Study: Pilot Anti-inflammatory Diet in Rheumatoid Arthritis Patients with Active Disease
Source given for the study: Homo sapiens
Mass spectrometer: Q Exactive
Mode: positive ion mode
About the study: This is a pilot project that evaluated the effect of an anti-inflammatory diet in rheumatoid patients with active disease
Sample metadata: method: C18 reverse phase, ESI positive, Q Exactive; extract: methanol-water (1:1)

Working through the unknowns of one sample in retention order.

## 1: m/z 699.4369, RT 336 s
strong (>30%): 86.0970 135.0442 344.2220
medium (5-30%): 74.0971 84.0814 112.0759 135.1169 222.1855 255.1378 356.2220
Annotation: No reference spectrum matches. Formula candidates: C43H59N2O6+ (98% of fragment height). By mass alone: 135.1169 C10H15+, 112.0759 C6H10NO+, 86.0970 C5H12N+, 84.0814 C5H10N+, 74.0971 C4H12N+. Commonly read as 86.0970 (leucine or isoleucine immonium), though other structures fit.

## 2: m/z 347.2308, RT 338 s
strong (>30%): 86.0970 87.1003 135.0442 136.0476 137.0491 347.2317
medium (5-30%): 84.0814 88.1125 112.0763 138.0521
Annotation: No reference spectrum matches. No confident formula. By mass alone: 112.0763 C6H10NO+, 88.1125 C5H14N+, 86.0970 C5H12N+, 84.0814 C5H10N+. Commonly read as 86.0970 (leucine or isoleucine immonium), 84.0814 (lysine or pipecolate immonium), though other structures fit.

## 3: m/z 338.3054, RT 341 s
strong (>30%): 86.0970 [C5H12N+] 320.2949 [C21H38NO+ (H2O lost)] 338.3057 [precursor]
medium (5-30%): 69.0706 [C5H9+] 81.0706 [C6H9+] 95.0861 [C7H11+] 109.1019 [C8H13+] 112.0762 [C6H10NO+] 159.0446 253.0859
Annotation: Tentatively the lipid FA 16:1;O amide of piperidine (C21H39NO2, [M+H]+). Estimated probability 0.54.

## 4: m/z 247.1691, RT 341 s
strong (>30%): 124.0871 125.0598 [C7H9O2+] 159.1169 [C12H15+ (C4H8O2 lost)] 187.1483 [C14H19+ (C2H4O2 lost)] 247.1694 [precursor]
medium (5-30%): 81.0706 [C6H9+] 119.0858 [C9H11+] 131.0857 [C10H11+] 145.1013 [C11H13+] 146.0725
Annotation: Best ion formula, uncertain: C16H23O2+. Estimated probability 0.83.

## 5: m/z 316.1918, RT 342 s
strong (>30%): 86.0970 [C5H12N+] 135.0443 [C8H7O2+] 275.2175 316.1909 [precursor]
medium (5-30%): 84.0814 [C5H10N+ tetrahydropyridinium (piperidine type)] 112.0760 [C6H10NO+] 194.1541 [C12H20NO+] 213.0916 [C14H13O2+] 231.1006 274.2137
Annotation: [M+H]+ of C19H25NO3, probably piperettine, O=C(CCCCC=Cc1ccc2c(c1)OCO2)N1CCCCC1. Likely class: Benzodioxoles. Estimated probability 0.77.
Ranked candidates for C19H25NO3 [M+H]+: piperettine, O=C(CCCCC=Cc1ccc2c(c1)OCO2)N1CCCCC1 (77%); something else (23%)

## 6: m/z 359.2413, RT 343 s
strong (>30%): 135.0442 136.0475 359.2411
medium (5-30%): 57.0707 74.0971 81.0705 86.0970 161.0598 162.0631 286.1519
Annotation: [M+H]+ of C22H31NO3; a weak lead is CC(C)CNC(=O)C=CCCCCCCC=Cc1ccc2c(c1)OCO2 or something close to it. Likely class: Benzodioxoles. What was isolated is the M+1 isotope of that ion. Estimated probability 0.51.

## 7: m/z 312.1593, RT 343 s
strong (>30%): 112.0761 [C6H10NO+] 169.0648 [C12H9O+] 227.0703 [C14H11O3+ (C5H11N lost)]
medium (5-30%): 69.0706 [C5H9+] 86.0969 [C5H12N+] 131.0494 [C9H7O+] 141.0699 [C11H9+] 197.0598 [C13H9O2+] 199.0754 [C13H11O2+] 312.1594 [precursor]
Annotation: [M+H]+ of C19H21NO3, probably Piperettine, O=C(C=CC=CC=Cc1ccc2c(c1)OCO2)N1CCCCC1. Likely class: Benzodioxoles. Estimated probability 0.72.
Ranked candidates for C19H21NO3 [M+H]+: Piperettine, O=C(C=CC=CC=Cc1ccc2c(c1)OCO2)N1CCCCC1 (72%); something else (28%)

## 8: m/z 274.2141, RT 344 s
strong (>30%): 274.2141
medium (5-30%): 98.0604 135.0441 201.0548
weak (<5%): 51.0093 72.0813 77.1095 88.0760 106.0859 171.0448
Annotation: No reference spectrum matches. No confident formula. By mass alone: 106.0859 C4H12NO2+, 98.0604 C5H8NO+, 88.0760 C4H10NO+, 72.0813 C4H10N+.

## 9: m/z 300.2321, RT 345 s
strong (>30%): 86.0971 [C5H12N+] 300.2323 [precursor]
medium (5-30%): 69.0707 [C5H9+] 91.0549 [C7H7+] 112.0760 [C6H10NO+]
weak (<5%): 84.0814 [C5H10N+] 105.0705 [C8H9+] 131.0855 [C10H11+] 154.1228 [C9H16NO+] 196.1700 [C12H22NO+]
Annotation: [M+H]+ of C20H29NO; best candidate, uncertain: 9-phenyl-1-piperidin-1-ylnon-8-en-1-one, O=C(CCCCCCC=Cc1ccccc1)N1CCCCC1. Likely class: Piperidines. Estimated probability 0.62.
Ranked candidates for C20H29NO [M+H]+: 9-phenyl-1-piperidin-1-ylnon-8-en-1-one, O=C(CCCCCCC=Cc1ccccc1)N1CCCCC1 (62%); something else (38%)

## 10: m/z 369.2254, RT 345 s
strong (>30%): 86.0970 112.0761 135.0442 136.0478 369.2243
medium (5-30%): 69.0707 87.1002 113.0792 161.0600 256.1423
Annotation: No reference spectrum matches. No confident formula. By mass alone: 112.0761 C6H10NO+, 86.0970 C5H12N+. Commonly read as 86.0970 (leucine or isoleucine immonium), though other structures fit.

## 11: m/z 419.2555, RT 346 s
strong (>30%): 98.9846 [H4O4P+] 155.0105 [C3H8O5P+]
medium (5-30%): 67.0550 [C5H7+] 69.0707 [C5H9+] 81.0705 [C6H9+] 83.0863 [C6H11+] 95.0861 [C7H11+] 135.1171 [C10H15+] 247.2420 [C18H31+] 265.2532 [C18H33O+]
Annotation: [M+H]+ of C21H39O6P; a weak lead is CPA(18:1(9Z)/0:0), CCCCCCCCC=CCCCCCCCC(=O)OCC1COP(=O)(O)O1 or something close to it. Estimated probability 0.50.

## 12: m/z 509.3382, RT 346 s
strong (>30%): 112.0762 [C6H10NO+]
medium (5-30%): 69.0706 [C5H9+] 84.0813 [C5H10N+] 86.0971 [C5H12N+] 234.1843 286.1418 394.2374 [C25H32NO3+] 408.2538 [C26H34NO3+] 436.2507 509.3379 [precursor]
Annotation: Best ion formula, uncertain: C31H45N2O4+. Estimated probability 0.83.

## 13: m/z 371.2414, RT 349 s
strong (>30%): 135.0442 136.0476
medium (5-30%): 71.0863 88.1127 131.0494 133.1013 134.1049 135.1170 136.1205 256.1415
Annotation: Likely formula C23H31NO3 ([M+H]+, ion C23H32NO3+). What was isolated is the M+1 isotope of that ion. Estimated probability 0.87.

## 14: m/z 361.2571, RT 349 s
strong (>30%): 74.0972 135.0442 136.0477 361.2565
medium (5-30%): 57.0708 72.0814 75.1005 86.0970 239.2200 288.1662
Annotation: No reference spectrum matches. No confident formula. By mass alone: 86.0970 C5H12N+, 74.0972 C4H12N+, 72.0814 C4H10N+. Commonly read as 86.0970 (leucine or isoleucine immonium), though other structures fit.

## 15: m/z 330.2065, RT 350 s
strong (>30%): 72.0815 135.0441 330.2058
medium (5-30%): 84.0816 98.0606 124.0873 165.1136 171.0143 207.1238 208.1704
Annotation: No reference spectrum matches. No confident formula. By mass alone: 165.1136 C8H13N4+, 124.0873 C6H10N3+, 98.0606 C5H8NO+.

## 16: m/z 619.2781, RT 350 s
strong (>30%): 308.1258 [C17H19NNaO3+] 334.1415 [C19H21NNaO3+] 619.2787 [precursor]
weak (<5%): 273.1583 [C14H22N2NaO2+]
Annotation: [M+Na]+ of C36H40N2O6; a weak lead is O=C(C1C(C=CC=Cc2ccc3c(c2)OCO3)C(C=Cc2ccc3c(c2)OCO3)C1C(=O)N1CCCCC1)N1CCCCC1 or something close to it. Likely class: Benzodioxoles. Another ion of the same compound would help confirm this. Estimated probability 0.51.

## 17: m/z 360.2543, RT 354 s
strong (>30%): 74.0972 [C4H12N+] 86.0971 [C5H12N+] 135.0443 [C8H7O2+]
medium (5-30%): 57.0707 [C4H9+] 72.0816 [C4H10N+] 81.0706 [C6H9+] 112.0760 [C6H10NO+] 238.2170 [C15H28NO+] 262.2177 [C17H28NO+ (C5H6O2 lost)] 360.2499 [precursor]
Annotation: [M+H]+ of C22H33NO3; a weak lead is CC(C)CNC(=O)CCCCCCCCC=Cc1ccc2c(c1)OCO2 or something close to it. Likely class: Benzodioxoles. Estimated probability 0.63.
Ranked candidates for C22H33NO3 [M+H]+: CC(C)CNC(=O)CCCCCCCCC=Cc1ccc2c(c1)OCO2 (63%); something else (37%)

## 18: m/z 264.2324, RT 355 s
strong (>30%): 112.0761 [C6H10NO+] 264.2324 [precursor]
medium (5-30%): 69.0706 [C5H9+] 84.0814 [C5H10N+] 86.0971 [C5H12N+]
weak (<5%): 67.0549 [C5H7+] 81.0341 [C5H5O+] 81.0704 [C6H9+] 95.0862 [C7H11+] 179.1433 [C12H19O+ (C5H11N lost)]
Annotation: Tentatively the lipid FA 12:2 amide of piperidine (C17H29NO, [M+H]+). Estimated probability 0.72.

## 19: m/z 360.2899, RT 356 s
strong (>30%): 74.0972 [C4H12N+] 86.0971 [C5H12N+] 112.0761 [C6H10NO+] 135.0443 [C8H7O2+] 360.2907 [precursor]
medium (5-30%): 57.0708 [C4H9+] 69.0707 [C5H9+] 81.0707 [C6H9+] 133.1018 [C10H13+] 262.2173 [C17H28NO+ (C6H10O lost)]
Annotation: Likely formula C23H37NO2 ([M+H]+, ion C23H38NO2+). Estimated probability 0.72.

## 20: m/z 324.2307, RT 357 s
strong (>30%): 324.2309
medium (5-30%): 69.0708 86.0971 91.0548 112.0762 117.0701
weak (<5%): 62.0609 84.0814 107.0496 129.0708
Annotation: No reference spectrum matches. No confident formula. By mass alone: 117.0701 C9H9+, 112.0762 C6H10NO+, 107.0496 C7H7O+, 91.0548 C7H7+, 86.0971 C5H12N+, 84.0814 C5H10N+. Commonly read as 91.0548 (benzyl or tropylium), 86.0971 (leucine or isoleucine immonium), 84.0814 (lysine or pipecolate immonium), though other structures fit.

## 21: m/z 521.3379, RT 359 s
strong (>30%): 86.0971 [C5H12N+] 112.0761 [C6H10NO+]
medium (5-30%): 69.0705 [C5H9+] 84.0814 [C5H10N+] 140.0685 394.2380 [C25H32NO3+] 408.2541 [C26H34NO3+] 436.2479 [C27H34NO4+ (C5H11N lost)] 471.1252 521.3395 [precursor]
Annotation: [M+H]+ of C32H44N2O4; a weak lead is CCCCCC1C(C(=O)N2CCCCC2)C=CC(c2ccc3c(c2)OCO3)C1C=CC(=O)N1CCCCC1 or something close to it. Likely class: Benzodioxoles. Estimated probability 0.50.
Ranked candidates for C32H44N2O4 [M+H]+: CCCCCC1C=CC(C(=O)N2CCCCC2)C(C=Cc2ccc3c(c2)OCO3)C1C(=O)N1CCCCC1 (28%); CCCCCC1C(C(=O)N2CCCCC2)C=CC(c2ccc3c(c2)OCO3)C1C=CC(=O)N1CCCCC1 (8%); CCCCCC1C=CC(C(=O)N2CCCCC2)C(C(=O)N2CCCCC2)C1C=Cc1ccc2c(c1)OCO2 (in silico) (3%); something else (61%)

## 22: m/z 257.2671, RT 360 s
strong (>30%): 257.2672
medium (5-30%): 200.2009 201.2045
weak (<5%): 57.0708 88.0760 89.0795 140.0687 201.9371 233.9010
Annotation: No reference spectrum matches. No confident formula. Mass differences fit C4H8 to 201.2045.

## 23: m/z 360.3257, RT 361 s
strong (>30%): 86.0970 [C5H12N+] 360.3269 [precursor]
medium (5-30%): 57.0707 [C4H9+] 67.0550 [C5H7+] 69.0705 [C5H9+] 81.0705 [C6H9+] 95.0862 [C7H11+] 109.1016 [C8H13+] 121.1018 [C9H13+] 133.1013 [C10H13+]
Annotation: Likely formula C24H41NO ([M+H]+, ion C24H42NO+). Estimated probability 0.89.

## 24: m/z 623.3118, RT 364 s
strong (>30%): 166.0864 [C9H12NO2+] 251.1755 [C14H23N2O2+]
medium (5-30%): 84.0813 [C5H10N+ tetrahydropyridinium (piperidine type)] 86.0970 [C5H12N+] 112.0761 [C6H10NO+] 135.0441 [C8H7O2+] 169.0649 [C12H9O+] 227.0703 [C14H11O3+] 312.1596 [C19H22NO3+] 538.2226 [C33H32NO6+ (C5H11N lost)]
Annotation: [M+H]+ of C38H42N2O6, probably O=C(C1C(C=CC=Cc2ccc3c(c2)OCO3)C(C=CC=Cc2ccc3c(c2)OCO3)C1C(=O)N1CCCCC1)N1CCCCC1. Likely class: Benzodioxoles. Estimated probability 0.74.
Ranked candidates for C38H42N2O6 [M+H]+: O=C(C1C(C=CC=Cc2ccc3c(c2)OCO3)C(C=CC=Cc2ccc3c(c2)OCO3)C1C(=O)N1CCCCC1)N1CCCCC1 (74%); something else (26%)

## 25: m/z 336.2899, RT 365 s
strong (>30%): 58.0659 [C3H8N+] 67.0549 [C5H7+] 81.0341 [C5H5O+] 81.0705 [C6H9+] 95.0498 [C6H7O+] 95.0862 [C7H11+] 109.1015 [C8H13+] 121.1015 [C9H13+] 261.2213 [C18H29O+ (C3H9NO lost)] 336.2898 [precursor]
Annotation: Likely formula C21H37NO2 ([M+H]+, ion C21H38NO2+). Estimated probability 0.82.

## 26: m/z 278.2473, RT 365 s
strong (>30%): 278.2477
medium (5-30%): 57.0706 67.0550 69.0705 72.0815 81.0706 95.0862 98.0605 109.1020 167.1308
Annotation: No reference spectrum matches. No confident formula. By mass alone: 98.0605 C5H8NO+, 95.0862 C7H11+, 69.0705 C5H9+.

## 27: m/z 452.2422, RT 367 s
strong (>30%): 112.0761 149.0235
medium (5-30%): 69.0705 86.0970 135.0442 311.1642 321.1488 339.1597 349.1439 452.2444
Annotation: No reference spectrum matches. Formula candidates: C19H38N3O7S+ (87% of fragment height). By mass alone: 112.0761 C6H10NO+, 86.0970 C5H12N+, 69.0705 C5H9+.

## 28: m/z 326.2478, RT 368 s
strong (>30%): 326.2480 [precursor]
medium (5-30%): 86.0971 [C5H12N+] 91.0548 [C7H7+] 112.0762 [C6H10NO+] 117.0703 [C9H9+]
weak (<5%): 69.0707 [C5H9+] 81.0343 [C5H5O+] 98.0607 [C5H8NO+] 143.0858 [C11H11+] 165.1149 [C10H15NO+•]
Annotation: Best ion formula, uncertain: C22H32NO+. Estimated probability 0.89.
Ranked candidates for C22H31NO [M+H]+: 11-phenyl-1-piperidin-1-ylundeca-2,4-dien-1-one, O=C(C=CC=CCCCCCCc1ccccc1)N1CCCCC1 (19%); something else (81%)

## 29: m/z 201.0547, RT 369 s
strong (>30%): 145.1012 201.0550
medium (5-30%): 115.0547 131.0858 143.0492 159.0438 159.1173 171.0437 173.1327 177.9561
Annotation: Composition C12H9O3+; not identified further.

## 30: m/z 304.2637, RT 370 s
strong (>30%): 57.0707 [C4H9+] 121.1015 [C9H13+] 304.2635 [precursor]
medium (5-30%): 67.0549 [C5H7+] 79.0548 [C6H7+] 81.0706 [C6H9+] 93.0705 [C7H9+] 107.0860 [C8H11+] 135.1172 [C10H15+] 205.1957 [C15H25+ (C5H9NO lost)]
Annotation: Tentatively the lipid FA 16:4 amide of isobutylamine (C20H33NO, [M+H]+). Estimated probability 0.56.
